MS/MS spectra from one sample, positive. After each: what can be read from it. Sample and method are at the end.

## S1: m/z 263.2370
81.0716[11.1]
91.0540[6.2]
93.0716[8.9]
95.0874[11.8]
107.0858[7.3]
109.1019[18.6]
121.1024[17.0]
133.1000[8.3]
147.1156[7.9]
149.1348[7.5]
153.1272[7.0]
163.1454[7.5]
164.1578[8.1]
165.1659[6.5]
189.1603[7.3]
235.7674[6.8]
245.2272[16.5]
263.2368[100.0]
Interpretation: Ion formula C18H31O+; adduct and structure open. RT = 444 s

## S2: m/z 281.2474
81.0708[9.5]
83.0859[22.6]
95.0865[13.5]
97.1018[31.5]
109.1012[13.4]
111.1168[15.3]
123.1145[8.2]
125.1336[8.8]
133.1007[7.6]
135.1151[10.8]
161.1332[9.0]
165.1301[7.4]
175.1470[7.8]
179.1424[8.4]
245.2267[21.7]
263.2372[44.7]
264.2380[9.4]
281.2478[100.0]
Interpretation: Ion formula C18H33O2+; adduct and structure open. This scan alone may not settle the call. Estimated probability 0.97. RT = 445 s.
Fragment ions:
m/z 281.2478 precursor
m/z 263.2372 C18H31O+ loss of H2O
m/z 245.2267 C18H29+ loss of 2 H2O
m/z 179.1424 C12H19O+
m/z 133.1007 C10H13+
m/z 111.1168 C8H15+
m/z 109.1012 C8H13+
m/z 97.1018 C7H13+
m/z 95.0865 C7H11+
m/z 83.0859 C6H11+
m/z 81.0708 C6H9+

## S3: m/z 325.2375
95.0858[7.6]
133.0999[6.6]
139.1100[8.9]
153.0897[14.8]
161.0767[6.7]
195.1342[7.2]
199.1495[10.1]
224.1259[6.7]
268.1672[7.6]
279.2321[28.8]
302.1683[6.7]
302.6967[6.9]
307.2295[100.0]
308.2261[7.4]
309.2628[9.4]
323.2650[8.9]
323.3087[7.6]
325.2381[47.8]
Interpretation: Tentative composition C19H33O4+. This scan alone may not settle the call. RT = 432 s

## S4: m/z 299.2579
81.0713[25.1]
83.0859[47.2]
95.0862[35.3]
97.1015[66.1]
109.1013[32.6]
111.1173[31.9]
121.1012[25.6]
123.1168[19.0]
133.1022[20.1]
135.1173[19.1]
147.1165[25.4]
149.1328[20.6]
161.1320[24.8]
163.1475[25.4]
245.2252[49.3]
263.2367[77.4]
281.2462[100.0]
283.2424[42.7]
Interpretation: Ion formula C18H35O3+; adduct and structure open. Estimated probability 1.00. RT = 443 s.
Fragment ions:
m/z 263.2367 C18H31O+ loss of 2 H2O
m/z 163.1475 C12H19+
m/z 161.1320 C12H17+
m/z 149.1328 C11H17+
m/z 147.1165 C11H15+
m/z 135.1173 C10H15+
m/z 133.1022 C10H13+
m/z 123.1168 C9H15+
m/z 121.1012 C9H13+
m/z 111.1173 C8H15+
m/z 109.1013 C8H13+
m/z 97.1015 C7H13+
m/z 95.0862 C7H11+
m/z 83.0859 C6H11+

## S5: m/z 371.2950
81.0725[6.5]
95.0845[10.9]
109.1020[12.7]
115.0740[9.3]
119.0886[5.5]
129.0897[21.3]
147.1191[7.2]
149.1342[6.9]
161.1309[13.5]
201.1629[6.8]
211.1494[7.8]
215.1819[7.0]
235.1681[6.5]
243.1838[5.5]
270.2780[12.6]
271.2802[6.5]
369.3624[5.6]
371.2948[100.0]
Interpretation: Ion formula C25H39O2+; adduct and structure open. RT = 440 s

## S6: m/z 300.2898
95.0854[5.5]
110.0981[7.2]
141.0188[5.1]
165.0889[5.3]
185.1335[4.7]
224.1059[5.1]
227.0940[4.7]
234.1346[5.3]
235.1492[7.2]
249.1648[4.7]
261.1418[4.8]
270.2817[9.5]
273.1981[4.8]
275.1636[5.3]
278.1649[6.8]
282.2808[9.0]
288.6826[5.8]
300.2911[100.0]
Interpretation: Tentative composition C18H38NO2+. RT = 433 s

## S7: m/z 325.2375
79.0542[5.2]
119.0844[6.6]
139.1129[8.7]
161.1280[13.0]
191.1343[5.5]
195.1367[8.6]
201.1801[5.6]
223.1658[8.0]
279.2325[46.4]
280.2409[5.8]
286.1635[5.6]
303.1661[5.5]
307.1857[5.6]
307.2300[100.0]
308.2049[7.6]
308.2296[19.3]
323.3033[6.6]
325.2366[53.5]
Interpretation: Tentative composition C19H33O4+. RT = 431 s

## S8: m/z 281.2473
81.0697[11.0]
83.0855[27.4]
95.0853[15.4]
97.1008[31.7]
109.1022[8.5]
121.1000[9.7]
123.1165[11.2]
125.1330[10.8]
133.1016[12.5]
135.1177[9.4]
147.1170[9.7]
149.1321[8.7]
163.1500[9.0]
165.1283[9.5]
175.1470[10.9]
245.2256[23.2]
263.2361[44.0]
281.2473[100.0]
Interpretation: C18H33O2+; most likely C18H32O2 as [M+H]+. No structure assigned. Likely class: Fatty Acyls. Estimated probability 0.83. RT = 446 s.
Fragment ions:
m/z 281.2473 precursor
m/z 263.2361 C18H31O+ loss of H2O
m/z 245.2256 C18H29+ loss of 2 H2O
m/z 165.1283 C11H17O+
m/z 149.1321 C11H17+
m/z 147.1170 C11H15+
m/z 135.1177 C10H15+
m/z 133.1016 C10H13+
m/z 125.1330 C9H17+
m/z 123.1165 C9H15+
m/z 109.1022 C8H13+
m/z 97.1008 C7H13+
m/z 95.0853 C7H11+
m/z 83.0855 C6H11+
m/z 81.0697 C6H9+

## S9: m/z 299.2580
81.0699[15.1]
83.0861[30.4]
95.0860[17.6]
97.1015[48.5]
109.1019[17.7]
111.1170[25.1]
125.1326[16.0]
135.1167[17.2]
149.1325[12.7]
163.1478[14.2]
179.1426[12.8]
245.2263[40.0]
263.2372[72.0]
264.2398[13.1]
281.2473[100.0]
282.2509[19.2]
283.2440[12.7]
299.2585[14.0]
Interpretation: Ion formula C18H35O3+; adduct and structure open. Estimated probability 1.00. RT = 444 s.
Fragment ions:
m/z 299.2585 precursor
m/z 281.2473 C18H33O2+ loss of H2O
m/z 263.2372 C18H31O+ loss of 2 H2O
m/z 245.2263 C18H29+ loss of 3 H2O
m/z 163.1478 C12H19+
m/z 149.1325 C11H17+
m/z 135.1167 C10H15+
m/z 125.1326 C9H17+
m/z 111.1170 C8H15+
m/z 109.1019 C8H13+
m/z 97.1015 C7H13+
m/z 95.0860 C7H11+
m/z 83.0861 C6H11+
m/z 81.0699 C6H9+

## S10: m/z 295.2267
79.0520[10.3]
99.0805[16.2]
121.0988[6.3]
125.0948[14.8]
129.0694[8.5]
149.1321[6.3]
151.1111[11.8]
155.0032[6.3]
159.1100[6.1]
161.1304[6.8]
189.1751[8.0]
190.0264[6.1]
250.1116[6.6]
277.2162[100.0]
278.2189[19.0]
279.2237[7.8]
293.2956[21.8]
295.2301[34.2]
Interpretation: C18H31O3+; most likely C18H30O3 as [M+H]+. No structure assigned. Estimated probability 0.72. RT = 453 s.
Fragment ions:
m/z 295.2301 precursor
m/z 277.2162 C18H29O2+ loss of H2O
m/z 151.1111 C10H15O+
m/z 149.1321 C11H17+
m/z 129.0694 C10H9+
m/z 99.0805 C6H11O+

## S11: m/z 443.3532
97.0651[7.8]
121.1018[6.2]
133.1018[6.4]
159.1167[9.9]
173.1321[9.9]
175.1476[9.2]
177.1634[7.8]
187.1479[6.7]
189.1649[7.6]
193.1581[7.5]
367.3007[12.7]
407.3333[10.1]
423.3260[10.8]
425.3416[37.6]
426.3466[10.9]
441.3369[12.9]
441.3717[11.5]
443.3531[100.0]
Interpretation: Tentative composition C29H47O3+. Estimated probability 0.59. RT = 440 s.
Fragment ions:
m/z 443.3531 precursor
m/z 425.3416 C29H45O2+ loss of H2O
m/z 367.3007 C26H39O+ loss of C3H8O2
m/z 193.1581 C13H21O+
m/z 187.1479 C14H19+
m/z 177.1634 C13H21+
m/z 175.1476 C13H19+
m/z 173.1321 C13H17+
m/z 159.1167 C12H15+
m/z 133.1018 C10H13+
m/z 121.1018 C9H13+
m/z 97.0651 C6H9O+

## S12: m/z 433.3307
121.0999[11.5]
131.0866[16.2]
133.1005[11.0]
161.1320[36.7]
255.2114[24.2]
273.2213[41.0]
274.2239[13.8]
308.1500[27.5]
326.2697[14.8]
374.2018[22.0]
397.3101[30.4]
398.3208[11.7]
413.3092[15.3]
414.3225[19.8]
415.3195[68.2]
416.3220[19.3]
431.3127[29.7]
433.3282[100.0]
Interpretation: Precursor loses H2O to 415.3195, 2 H2O to 397.3101. Formula candidates: C27H45O4+, score 0.93. Under C27H45O4+: fragment formulas: 415.3195 C27H43O3+, 397.3101 C27H41O2+, 273.2213 C19H29O+, 255.2114 C19H27+, 161.1320 C12H17+, 133.1005 C10H13+. RT = 432 s

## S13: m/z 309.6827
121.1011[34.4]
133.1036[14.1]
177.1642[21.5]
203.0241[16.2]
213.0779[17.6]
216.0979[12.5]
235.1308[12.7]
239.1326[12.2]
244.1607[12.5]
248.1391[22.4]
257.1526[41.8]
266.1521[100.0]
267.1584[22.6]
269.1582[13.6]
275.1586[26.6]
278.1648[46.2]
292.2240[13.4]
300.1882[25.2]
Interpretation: No annotation. RT = 434 s

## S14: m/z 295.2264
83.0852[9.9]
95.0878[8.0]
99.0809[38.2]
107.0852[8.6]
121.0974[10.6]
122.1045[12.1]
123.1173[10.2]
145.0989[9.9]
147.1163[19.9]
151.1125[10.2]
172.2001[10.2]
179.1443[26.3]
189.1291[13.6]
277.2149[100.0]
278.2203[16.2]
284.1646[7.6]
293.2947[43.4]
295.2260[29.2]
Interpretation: Ion formula C18H31O3+; adduct and structure open. RT = 453 s

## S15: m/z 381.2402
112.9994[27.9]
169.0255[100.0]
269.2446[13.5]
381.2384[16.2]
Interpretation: Formula candidates: C18H38O6P+, score 0.39. RT = 452 s

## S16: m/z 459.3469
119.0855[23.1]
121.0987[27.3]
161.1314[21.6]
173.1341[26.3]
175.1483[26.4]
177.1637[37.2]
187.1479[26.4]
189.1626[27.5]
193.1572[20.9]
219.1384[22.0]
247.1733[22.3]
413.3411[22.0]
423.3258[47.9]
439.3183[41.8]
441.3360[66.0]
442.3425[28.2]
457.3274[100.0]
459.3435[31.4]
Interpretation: C29H47O4+; most likely C29H46O4 as [M+H]+. No structure assigned. RT = 445 s

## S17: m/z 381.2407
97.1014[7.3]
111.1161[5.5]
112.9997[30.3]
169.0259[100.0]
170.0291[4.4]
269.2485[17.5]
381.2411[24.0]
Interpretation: Low-mass fragments fit 97.1014 C7H13+. Formula candidates: C18H38O6P+, score 0.14. RT = 453 s

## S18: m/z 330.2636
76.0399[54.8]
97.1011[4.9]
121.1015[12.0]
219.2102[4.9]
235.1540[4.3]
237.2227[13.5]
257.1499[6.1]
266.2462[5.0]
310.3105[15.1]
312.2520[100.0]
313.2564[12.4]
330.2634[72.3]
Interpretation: Ion formula C18H36NO4+; adduct and structure open. This scan alone may not settle the call. RT = 452 s

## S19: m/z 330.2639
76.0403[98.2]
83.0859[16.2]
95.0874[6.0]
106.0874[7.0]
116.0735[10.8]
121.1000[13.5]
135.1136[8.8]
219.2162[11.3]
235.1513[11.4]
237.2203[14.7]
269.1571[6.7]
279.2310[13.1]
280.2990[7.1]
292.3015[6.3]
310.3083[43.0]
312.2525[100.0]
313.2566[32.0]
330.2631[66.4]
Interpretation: Tentatively 3-hydroxyhexadecanoyl glycine, CCCCCCCCCCCCCC(O)CC(=O)NCC(=O)O or a related isomer (C18H35NO4, [M+H]+). This scan alone may not settle the call. Estimated probability 0.54. RT = 453 s.
Chance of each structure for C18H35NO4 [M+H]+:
18% 3-hydroxyhexadecanoyl glycine, CCCCCCCCCCCCCC(O)CC(=O)NCC(=O)O
82% other
Fragment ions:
m/z 330.2631 precursor
m/z 312.2525 C18H34NO3+ loss of H2O
m/z 83.0859 C6H11+
m/z 76.0403 C2H6NO2+

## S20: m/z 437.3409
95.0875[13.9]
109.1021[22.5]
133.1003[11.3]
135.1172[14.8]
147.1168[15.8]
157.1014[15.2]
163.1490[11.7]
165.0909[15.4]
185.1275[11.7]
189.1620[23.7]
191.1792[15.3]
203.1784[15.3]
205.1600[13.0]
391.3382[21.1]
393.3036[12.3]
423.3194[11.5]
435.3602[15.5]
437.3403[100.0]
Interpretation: Ion formula C30H45O2+; adduct and structure open. RT = 441 s

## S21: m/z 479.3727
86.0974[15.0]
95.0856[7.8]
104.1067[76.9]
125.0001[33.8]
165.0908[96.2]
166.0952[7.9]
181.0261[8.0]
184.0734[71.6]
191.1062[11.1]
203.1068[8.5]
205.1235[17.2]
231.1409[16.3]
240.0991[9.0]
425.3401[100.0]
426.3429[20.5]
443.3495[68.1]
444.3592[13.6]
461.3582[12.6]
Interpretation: Low-mass fragments fit 104.1067 C5H14NO+, 95.0856 C7H11+. Often a marker: 104.1067 (choline); isomers are possible. RT = 451 s

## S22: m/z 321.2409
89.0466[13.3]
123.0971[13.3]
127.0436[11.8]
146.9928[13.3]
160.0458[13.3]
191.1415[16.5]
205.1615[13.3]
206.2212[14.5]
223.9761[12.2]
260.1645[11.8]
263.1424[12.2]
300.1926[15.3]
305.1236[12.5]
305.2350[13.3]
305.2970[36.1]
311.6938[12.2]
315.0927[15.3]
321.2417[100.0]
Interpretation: Tentative composition C18H34NaO3+. This ion alone may not settle the call. Some main peaks are unassigned, so the spectrum may be mixed. RT = 448 s

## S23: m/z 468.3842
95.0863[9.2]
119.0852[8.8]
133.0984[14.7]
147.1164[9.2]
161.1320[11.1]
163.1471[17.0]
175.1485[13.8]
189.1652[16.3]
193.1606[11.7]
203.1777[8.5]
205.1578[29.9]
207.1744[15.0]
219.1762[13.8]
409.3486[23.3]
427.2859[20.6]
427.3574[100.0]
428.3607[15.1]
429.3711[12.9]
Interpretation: Low-mass fragments fit 161.1320 C12H17+, 147.1164 C11H15+, 119.0852 C9H11+. RT = 441 s

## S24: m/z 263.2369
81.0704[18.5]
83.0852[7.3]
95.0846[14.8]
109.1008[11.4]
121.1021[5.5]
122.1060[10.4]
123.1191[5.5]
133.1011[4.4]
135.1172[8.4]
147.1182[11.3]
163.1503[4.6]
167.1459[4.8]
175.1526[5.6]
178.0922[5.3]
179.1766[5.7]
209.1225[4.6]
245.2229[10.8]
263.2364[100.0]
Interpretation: Ion formula C18H31O+; adduct and structure open. RT = 446 s

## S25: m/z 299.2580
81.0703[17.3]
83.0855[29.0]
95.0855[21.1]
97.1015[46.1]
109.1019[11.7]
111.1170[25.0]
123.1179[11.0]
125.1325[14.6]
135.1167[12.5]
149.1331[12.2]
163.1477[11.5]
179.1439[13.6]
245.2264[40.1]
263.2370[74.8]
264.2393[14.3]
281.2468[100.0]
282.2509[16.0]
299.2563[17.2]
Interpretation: Ion formula C18H35O3+; adduct and structure open. Estimated probability 1.00. RT = 446 s.
Fragment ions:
m/z 299.2563 precursor
m/z 281.2468 C18H33O2+ loss of H2O
m/z 263.2370 C18H31O+ loss of 2 H2O
m/z 245.2264 C18H29+ loss of 3 H2O
m/z 163.1477 C12H19+
m/z 149.1331 C11H17+
m/z 135.1167 C10H15+
m/z 125.1325 C9H17+
m/z 123.1179 C9H15+
m/z 111.1170 C8H15+
m/z 109.1019 C8H13+
m/z 97.1015 C7H13+
m/z 95.0855 C7H11+
m/z 83.0855 C6H11+
m/z 81.0703 C6H9+

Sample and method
Species: Mus musculus
MS platform: Bruker impact HD (Q-TOF)
Time: embryonic day 17.5
Material: cecum
Study: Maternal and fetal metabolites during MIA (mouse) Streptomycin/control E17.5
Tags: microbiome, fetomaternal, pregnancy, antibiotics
